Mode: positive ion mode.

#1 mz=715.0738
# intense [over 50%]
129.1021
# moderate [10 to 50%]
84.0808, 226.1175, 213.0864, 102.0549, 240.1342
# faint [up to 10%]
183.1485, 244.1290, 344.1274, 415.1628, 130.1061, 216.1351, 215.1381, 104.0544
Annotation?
Small ions: 102.0549 C4H8NO2+, 84.0808 C5H10N+. Possible markers: 84.0808 (lysine or pipecolate immonium). Eluted at 180 s.

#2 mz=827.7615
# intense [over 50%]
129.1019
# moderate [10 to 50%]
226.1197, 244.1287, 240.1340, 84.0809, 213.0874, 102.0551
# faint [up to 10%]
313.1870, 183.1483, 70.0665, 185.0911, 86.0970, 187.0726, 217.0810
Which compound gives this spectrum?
Small ions: 102.0551 C4H8NO2+, 86.0970 C5H12N+, 84.0809 C5H10N+, 70.0665 C4H8N+. Eluted at 182 s.

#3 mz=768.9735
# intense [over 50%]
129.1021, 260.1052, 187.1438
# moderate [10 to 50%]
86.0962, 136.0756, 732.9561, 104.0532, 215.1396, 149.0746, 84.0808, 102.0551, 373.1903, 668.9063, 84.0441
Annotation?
Losses from the precursor: 2 H2O to 732.9561. Small ions: 102.0551 C4H8NO2+, 86.0962 C5H12N+, 84.0808 C5H10N+. Possible markers: 86.0962 (leucine or isoleucine immonium), 84.0808 (lysine or pipecolate immonium). Eluted at 234 s.

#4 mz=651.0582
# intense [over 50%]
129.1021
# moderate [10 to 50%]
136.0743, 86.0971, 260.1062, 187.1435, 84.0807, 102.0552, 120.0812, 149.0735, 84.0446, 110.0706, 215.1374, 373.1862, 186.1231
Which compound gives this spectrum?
Small ions: 102.0552 C4H8NO2+, 86.0971 C5H12N+, 84.0807 C5H10N+, 84.0446 C4H6NO+. Possible markers: 86.0971 (leucine or isoleucine immonium), 84.0807 (lysine or pipecolate immonium), 84.0446 (glutamate or glutamine fragment). Eluted at 234 s.

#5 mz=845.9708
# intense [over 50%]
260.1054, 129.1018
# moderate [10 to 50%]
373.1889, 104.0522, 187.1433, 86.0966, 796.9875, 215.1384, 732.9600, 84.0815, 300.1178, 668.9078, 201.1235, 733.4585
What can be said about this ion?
Small ions: 86.0966 C5H12N+, 84.0815 C5H10N+. Possible markers: 86.0966 (leucine or isoleucine immonium), 84.0815 (lysine or pipecolate immonium). Eluted at 235 s.

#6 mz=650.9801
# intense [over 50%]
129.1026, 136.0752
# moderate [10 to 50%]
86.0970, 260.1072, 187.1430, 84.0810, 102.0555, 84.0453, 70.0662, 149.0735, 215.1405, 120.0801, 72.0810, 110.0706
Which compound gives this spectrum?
Small ions: 102.0555 C4H8NO2+, 86.0970 C5H12N+, 84.0810 C5H10N+, 84.0453 C4H6NO+, 72.0810 C4H10N+, 70.0662 C4H8N+. Possible markers: 86.0970 (leucine or isoleucine immonium), 84.0810 (lysine or pipecolate immonium), 84.0453 (glutamate or glutamine fragment). Eluted at 236 s.

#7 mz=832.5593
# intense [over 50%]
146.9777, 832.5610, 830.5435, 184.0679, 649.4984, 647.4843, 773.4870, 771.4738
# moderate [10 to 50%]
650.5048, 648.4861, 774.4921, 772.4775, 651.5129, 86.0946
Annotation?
Losses from the precursor: C3H9N to 773.4870. Small ions: 86.0946 C5H12N+. Possible markers: 86.0946 (leucine or isoleucine immonium). Eluted at 555 s.

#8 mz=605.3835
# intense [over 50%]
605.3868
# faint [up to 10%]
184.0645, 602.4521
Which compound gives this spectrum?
Tentatively the lipid PC 22:3 (C30H54NO8P, [M+NH4]+). A better scan would help confirm this. Confidence 0.65. Eluted at 557 s.

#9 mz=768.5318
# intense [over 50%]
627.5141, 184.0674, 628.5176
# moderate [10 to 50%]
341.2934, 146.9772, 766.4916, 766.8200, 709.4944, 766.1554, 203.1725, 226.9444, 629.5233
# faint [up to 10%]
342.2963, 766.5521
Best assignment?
Losses from the precursor: C2H8NO4P to 627.5141. Eluted at 578 s.

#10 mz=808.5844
# intense [over 50%]
184.0730, 146.9813, 226.9508
# moderate [10 to 50%]
207.9982 [C5H7NO6P+], 808.5825 [C46H83NO8P+ precursor], 806.5682, 749.5107 [C43H74O8P+ loss of C3H9N], 623.5031, 625.5164, 747.4969, 603.5331 [C39H71O4+], 158.9645, 362.9260, 430.9166
Identity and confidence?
Likely the lipid PC 38:5 (C46H82NO8P, [M+H]+). Confidence 0.76. Eluted at 729 s.

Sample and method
Sample origin: Mus musculus
MS platform: impact
Preparation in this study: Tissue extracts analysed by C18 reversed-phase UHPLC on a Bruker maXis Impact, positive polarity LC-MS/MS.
Sample metadata: treatment: Trichomonas colonization; material: uterus; method: C18 RP-UHPLC positive maXis Impact
Tags: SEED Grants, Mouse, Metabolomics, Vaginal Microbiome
